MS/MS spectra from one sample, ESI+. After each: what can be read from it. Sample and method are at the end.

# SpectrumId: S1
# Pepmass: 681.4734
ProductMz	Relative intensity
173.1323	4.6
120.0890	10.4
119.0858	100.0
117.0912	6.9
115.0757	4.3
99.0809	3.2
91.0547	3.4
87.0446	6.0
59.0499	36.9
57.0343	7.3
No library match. No confident formula. Small ions: 119.0858 C9H11+, 117.0912 C6H13O2+, 87.0446 C4H7O2+, 59.0499 C3H7O+, 57.0343 C3H5O+. It comes off at 54.1 min.

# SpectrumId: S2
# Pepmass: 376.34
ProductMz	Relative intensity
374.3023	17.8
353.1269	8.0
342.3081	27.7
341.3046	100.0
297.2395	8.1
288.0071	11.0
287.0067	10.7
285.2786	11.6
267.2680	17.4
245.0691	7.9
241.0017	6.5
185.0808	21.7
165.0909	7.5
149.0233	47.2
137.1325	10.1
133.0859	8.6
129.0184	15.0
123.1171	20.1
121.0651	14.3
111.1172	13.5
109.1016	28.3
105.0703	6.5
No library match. No confident formula. Small ions: 137.1325 C10H17+, 123.1171 C9H15+, 121.0651 C8H9O+, 111.1172 C8H15+, 109.1016 C8H13+, 105.0703 C8H9+. It comes off at 54.0 min.

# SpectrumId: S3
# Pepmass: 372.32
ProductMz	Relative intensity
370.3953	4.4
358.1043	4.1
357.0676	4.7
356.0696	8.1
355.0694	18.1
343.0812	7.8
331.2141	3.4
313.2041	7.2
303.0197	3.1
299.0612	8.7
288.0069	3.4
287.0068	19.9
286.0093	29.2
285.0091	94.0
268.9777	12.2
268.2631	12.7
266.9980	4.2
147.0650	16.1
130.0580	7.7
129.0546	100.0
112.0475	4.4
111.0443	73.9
Best ion formula, uncertain: C22H43O4+. The selected precursor is its M+1 isotope peak. Estimated probability 0.60. It comes off at 54.0 min.

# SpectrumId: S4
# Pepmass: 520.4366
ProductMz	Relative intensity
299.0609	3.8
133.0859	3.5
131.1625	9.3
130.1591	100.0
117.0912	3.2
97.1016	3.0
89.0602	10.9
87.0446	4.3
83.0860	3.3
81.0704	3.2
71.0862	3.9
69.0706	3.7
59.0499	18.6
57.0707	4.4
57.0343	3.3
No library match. No confident formula. Small ions: 130.1591 C8H20N+, 89.0602 C4H9O2+, 59.0499 C3H7O+. It comes off at 53.7 min.

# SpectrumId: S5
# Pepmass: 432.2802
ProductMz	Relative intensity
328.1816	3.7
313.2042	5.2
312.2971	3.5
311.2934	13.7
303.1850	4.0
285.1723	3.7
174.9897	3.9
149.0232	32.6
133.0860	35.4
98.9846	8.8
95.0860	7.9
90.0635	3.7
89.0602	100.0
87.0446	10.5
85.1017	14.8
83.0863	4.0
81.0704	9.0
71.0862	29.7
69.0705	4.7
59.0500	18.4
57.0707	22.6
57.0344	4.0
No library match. No confident formula. Small ions: 95.0860 C7H11+, 89.0602 C4H9O2+, 87.0446 C4H7O2+, 85.1017 C6H13+, 81.0704 C6H9+, 71.0862 C5H11+, 59.0500 C3H7O+, 57.0707 C4H9+. It comes off at 54.1 min.

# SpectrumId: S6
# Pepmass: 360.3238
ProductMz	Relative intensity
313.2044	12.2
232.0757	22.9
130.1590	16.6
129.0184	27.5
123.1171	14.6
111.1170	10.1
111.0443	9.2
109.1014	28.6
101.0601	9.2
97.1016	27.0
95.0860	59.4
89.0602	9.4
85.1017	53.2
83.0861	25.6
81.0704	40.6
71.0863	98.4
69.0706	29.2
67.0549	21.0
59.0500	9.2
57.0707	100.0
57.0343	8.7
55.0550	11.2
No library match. No confident formula. Small ions: 130.1590 C8H20N+, 123.1171 C9H15+, 111.1170 C8H15+, 111.0443 C6H7O2+, 109.1014 C8H13+, 101.0601 C5H9O2+, 97.1016 C7H13+, 95.0860 C7H11+, 89.0602 C4H9O2+, 85.1017 C6H13+, 83.0861 C6H11+, 81.0704 C6H9+, 71.0863 C5H11+, 69.0706 C5H9+, 67.0549 C5H7+, 59.0500 C3H7O+, 57.0707 C4H9+, 57.0343 C3H5O+, 55.0550 C4H7+. It comes off at 54.1 min.

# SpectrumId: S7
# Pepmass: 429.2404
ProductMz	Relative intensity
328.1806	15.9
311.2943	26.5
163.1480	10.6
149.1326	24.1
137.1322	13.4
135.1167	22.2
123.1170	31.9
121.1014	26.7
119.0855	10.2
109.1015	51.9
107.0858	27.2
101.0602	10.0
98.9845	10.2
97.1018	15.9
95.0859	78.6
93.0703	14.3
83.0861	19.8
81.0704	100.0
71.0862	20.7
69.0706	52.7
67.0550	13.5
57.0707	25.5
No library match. No confident formula. Small ions: 149.1326 C11H17+, 123.1170 C9H15+, 121.1014 C9H13+, 119.0855 C9H11+, 109.1015 C8H13+, 107.0858 C8H11+, 101.0602 C5H9O2+, 97.1018 C7H13+, 95.0859 C7H11+, 93.0703 C7H9+, 83.0861 C6H11+, 81.0704 C6H9+, 71.0862 C5H11+, 69.0706 C5H9+, 67.0550 C5H7+, 57.0707 C4H9+. It comes off at 54.1 min.

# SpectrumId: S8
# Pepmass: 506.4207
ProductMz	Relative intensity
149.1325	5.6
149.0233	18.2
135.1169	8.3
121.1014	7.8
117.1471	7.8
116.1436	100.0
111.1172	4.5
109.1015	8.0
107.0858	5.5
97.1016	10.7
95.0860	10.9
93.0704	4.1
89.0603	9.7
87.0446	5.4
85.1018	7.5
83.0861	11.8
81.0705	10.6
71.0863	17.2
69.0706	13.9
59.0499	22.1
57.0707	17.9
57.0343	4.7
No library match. No confident formula. Small ions: 149.1325 C11H17+, 135.1169 C10H15+, 121.1014 C9H13+, 116.1436 C7H18N+, 109.1015 C8H13+, 107.0858 C8H11+, 97.1016 C7H13+, 95.0860 C7H11+, 89.0603 C4H9O2+, 87.0446 C4H7O2+, 85.1018 C6H13+, 83.0861 C6H11+, 81.0705 C6H9+, 71.0863 C5H11+, 69.0706 C5H9+, 59.0499 C3H7O+, 57.0707 C4H9+. It comes off at 53.9 min.

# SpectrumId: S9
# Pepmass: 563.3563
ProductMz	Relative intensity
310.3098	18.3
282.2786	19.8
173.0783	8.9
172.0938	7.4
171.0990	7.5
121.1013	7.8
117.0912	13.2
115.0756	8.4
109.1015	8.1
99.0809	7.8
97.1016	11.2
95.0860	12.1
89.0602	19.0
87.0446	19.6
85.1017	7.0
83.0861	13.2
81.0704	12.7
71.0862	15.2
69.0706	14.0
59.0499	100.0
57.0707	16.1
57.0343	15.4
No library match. No confident formula. Small ions: 121.1013 C9H13+, 117.0912 C6H13O2+, 115.0756 C6H11O2+, 109.1015 C8H13+, 99.0809 C6H11O+, 97.1016 C7H13+, 95.0860 C7H11+, 89.0602 C4H9O2+, 87.0446 C4H7O2+, 85.1017 C6H13+, 83.0861 C6H11+, 81.0704 C6H9+, 71.0862 C5H11+, 69.0706 C5H9+, 59.0499 C3H7O+, 57.0707 C4H9+, 57.0343 C3H5O+. It comes off at 53.7 min.

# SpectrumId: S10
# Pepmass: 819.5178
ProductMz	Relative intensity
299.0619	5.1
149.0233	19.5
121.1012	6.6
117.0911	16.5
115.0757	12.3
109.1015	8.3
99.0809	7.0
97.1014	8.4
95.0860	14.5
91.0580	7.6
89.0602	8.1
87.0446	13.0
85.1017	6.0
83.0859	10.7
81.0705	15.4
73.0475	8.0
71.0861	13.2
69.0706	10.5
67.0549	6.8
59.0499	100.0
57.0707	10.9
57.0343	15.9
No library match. No confident formula. Small ions: 121.1012 C9H13+, 117.0911 C6H13O2+, 115.0757 C6H11O2+, 109.1015 C8H13+, 99.0809 C6H11O+, 97.1014 C7H13+, 95.0860 C7H11+, 89.0602 C4H9O2+, 87.0446 C4H7O2+, 85.1017 C6H13+, 83.0859 C6H11+, 81.0705 C6H9+, 71.0861 C5H11+, 69.0706 C5H9+, 67.0549 C5H7+, 59.0499 C3H7O+, 57.0707 C4H9+, 57.0343 C3H5O+. It comes off at 53.8 min.

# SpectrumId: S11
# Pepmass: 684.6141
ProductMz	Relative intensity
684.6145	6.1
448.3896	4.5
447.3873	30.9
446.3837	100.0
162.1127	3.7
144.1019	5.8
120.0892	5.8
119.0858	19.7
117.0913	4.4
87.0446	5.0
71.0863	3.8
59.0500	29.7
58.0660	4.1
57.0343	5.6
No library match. No confident formula. Small ions: 119.0858 C9H11+, 59.0500 C3H7O+, 57.0343 C3H5O+. It comes off at 53.9 min.

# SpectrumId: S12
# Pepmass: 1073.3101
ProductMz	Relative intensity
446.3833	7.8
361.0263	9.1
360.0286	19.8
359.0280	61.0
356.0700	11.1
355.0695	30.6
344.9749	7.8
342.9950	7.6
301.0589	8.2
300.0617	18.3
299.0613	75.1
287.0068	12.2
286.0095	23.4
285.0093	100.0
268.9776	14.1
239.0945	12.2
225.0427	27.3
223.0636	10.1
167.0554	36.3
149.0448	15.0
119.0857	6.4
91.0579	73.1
Reads as siloxane background ion. Estimated probability 0.95. It comes off at 53.9 min.

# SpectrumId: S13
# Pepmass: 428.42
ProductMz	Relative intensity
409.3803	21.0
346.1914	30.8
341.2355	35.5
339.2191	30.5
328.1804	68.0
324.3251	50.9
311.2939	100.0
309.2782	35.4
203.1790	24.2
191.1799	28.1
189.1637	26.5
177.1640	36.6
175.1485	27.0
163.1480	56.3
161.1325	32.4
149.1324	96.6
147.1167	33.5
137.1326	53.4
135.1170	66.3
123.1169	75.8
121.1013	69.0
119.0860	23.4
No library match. No confident formula. Small ions: 161.1325 C12H17+, 137.1326 C10H17+, 135.1170 C10H15+, 123.1169 C9H15+, 121.1013 C9H13+, 119.0860 C9H11+. It comes off at 54.0 min.

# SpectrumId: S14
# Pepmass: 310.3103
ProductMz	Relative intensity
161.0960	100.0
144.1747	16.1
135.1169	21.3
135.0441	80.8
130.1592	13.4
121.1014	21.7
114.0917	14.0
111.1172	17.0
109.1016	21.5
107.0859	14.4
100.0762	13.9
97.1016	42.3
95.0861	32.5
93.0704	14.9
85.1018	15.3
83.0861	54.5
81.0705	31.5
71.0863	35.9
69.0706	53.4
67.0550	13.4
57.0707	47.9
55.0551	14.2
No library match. No confident formula. Small ions: 144.1747 C9H22N+, 130.1592 C8H20N+, 114.0917 C6H12NO+, 111.1172 C8H15+, 109.1016 C8H13+, 107.0859 C8H11+, 100.0762 C5H10NO+, 97.1016 C7H13+, 95.0861 C7H11+, 93.0704 C7H9+, 85.1018 C6H13+, 83.0861 C6H11+, 81.0705 C6H9+, 71.0863 C5H11+, 69.0706 C5H9+, 67.0550 C5H7+, 57.0707 C4H9+, 55.0551 C4H7+. It comes off at 54.0 min.

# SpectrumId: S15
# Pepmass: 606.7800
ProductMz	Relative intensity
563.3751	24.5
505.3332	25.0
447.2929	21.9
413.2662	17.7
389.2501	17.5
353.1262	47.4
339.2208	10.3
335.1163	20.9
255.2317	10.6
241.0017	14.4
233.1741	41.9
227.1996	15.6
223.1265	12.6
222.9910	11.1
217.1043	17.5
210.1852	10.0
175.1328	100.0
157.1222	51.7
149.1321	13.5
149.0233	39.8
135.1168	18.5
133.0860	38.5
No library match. No confident formula. Small ions: 135.1168 C10H15+. It comes off at 54.0 min.

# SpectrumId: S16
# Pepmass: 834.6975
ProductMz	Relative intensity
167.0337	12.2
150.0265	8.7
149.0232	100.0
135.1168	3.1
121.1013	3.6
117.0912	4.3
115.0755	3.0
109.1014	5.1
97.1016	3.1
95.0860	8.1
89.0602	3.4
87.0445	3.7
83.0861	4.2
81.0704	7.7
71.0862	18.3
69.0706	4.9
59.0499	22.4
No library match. No confident formula. Small ions: 109.1014 C8H13+, 95.0860 C7H11+, 81.0704 C6H9+, 71.0862 C5H11+, 59.0499 C3H7O+. It comes off at 53.7 min.

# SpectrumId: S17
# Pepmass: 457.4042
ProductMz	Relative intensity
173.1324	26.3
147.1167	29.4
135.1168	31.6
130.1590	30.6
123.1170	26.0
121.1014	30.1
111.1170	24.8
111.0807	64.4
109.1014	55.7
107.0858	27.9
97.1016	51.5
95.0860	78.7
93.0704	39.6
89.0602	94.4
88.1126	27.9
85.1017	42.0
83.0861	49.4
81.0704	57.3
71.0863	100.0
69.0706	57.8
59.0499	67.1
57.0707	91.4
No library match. No confident formula. Small ions: 135.1168 C10H15+, 130.1590 C8H20N+, 123.1170 C9H15+, 121.1014 C9H13+, 111.1170 C8H15+, 111.0807 C7H11O+, 109.1014 C8H13+, 107.0858 C8H11+, 97.1016 C7H13+, 95.0860 C7H11+, 93.0704 C7H9+, 89.0602 C4H9O2+, 88.1126 C5H14N+, 85.1017 C6H13+, 83.0861 C6H11+, 81.0704 C6H9+, 71.0863 C5H11+, 69.0706 C5H9+, 59.0499 C3H7O+, 57.0707 C4H9+. It comes off at 54.1 min.

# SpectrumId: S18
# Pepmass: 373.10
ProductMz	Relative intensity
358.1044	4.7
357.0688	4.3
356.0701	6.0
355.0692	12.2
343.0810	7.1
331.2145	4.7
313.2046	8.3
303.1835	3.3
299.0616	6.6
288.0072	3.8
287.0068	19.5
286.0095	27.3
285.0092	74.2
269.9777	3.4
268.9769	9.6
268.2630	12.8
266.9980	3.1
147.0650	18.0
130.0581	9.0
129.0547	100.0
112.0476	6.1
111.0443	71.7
Probably not a sample metabolite as such: magnesium adduct ion, MgC18H18N2O4Na+. Estimated probability 0.52. It comes off at 53.8 min.

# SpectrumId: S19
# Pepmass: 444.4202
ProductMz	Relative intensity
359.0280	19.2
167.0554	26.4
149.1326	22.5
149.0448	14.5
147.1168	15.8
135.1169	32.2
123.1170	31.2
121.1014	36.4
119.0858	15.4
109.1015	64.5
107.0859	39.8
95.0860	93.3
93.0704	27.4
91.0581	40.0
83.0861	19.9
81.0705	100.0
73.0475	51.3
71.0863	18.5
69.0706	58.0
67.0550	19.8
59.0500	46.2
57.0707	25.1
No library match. No confident formula. Small ions: 149.1326 C11H17+, 147.1168 C11H15+, 135.1169 C10H15+, 123.1170 C9H15+, 121.1014 C9H13+, 119.0858 C9H11+, 109.1015 C8H13+, 107.0859 C8H11+, 95.0860 C7H11+, 93.0704 C7H9+, 83.0861 C6H11+, 81.0705 C6H9+, 71.0863 C5H11+, 69.0706 C5H9+, 67.0550 C5H7+, 59.0500 C3H7O+, 57.0707 C4H9+. It comes off at 53.9 min.

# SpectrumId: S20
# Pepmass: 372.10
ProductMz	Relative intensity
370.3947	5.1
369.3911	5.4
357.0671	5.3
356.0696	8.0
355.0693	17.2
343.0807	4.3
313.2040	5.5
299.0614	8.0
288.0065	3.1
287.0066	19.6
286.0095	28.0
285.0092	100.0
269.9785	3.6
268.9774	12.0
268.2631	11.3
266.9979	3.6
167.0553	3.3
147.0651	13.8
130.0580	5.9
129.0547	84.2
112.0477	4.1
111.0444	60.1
Reads as siloxane background ion. This scan alone may not settle the call. Estimated probability 0.93. It comes off at 53.8 min.

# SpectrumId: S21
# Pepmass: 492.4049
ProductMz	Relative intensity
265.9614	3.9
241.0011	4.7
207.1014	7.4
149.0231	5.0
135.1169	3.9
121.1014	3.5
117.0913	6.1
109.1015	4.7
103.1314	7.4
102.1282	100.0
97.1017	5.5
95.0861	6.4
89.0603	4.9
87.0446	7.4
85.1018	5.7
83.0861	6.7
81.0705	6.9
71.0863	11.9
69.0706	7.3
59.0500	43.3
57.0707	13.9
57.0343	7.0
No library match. No confident formula. Small ions: 117.0913 C6H13O2+, 102.1282 C6H16N+, 97.1017 C7H13+, 95.0861 C7H11+, 87.0446 C4H7O2+, 85.1018 C6H13+, 83.0861 C6H11+, 81.0705 C6H9+, 71.0863 C5H11+, 69.0706 C5H9+, 59.0500 C3H7O+, 57.0707 C4H9+, 57.0343 C3H5O+. It comes off at 53.9 min.

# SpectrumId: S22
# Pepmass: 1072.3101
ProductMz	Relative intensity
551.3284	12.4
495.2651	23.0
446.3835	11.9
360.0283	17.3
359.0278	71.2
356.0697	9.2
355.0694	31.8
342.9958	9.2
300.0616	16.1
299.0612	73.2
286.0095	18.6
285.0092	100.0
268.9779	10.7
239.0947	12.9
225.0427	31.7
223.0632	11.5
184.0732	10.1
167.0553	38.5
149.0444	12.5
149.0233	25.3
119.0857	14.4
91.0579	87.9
Reads as siloxane background ion. Estimated probability 0.95. It comes off at 54.1 min.

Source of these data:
Species: Theonella swinhoei
Acquired on: Q Exactive
Preparation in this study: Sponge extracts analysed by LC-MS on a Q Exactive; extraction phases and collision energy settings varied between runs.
Dataset: Theonella swinhoei (white chemotype)
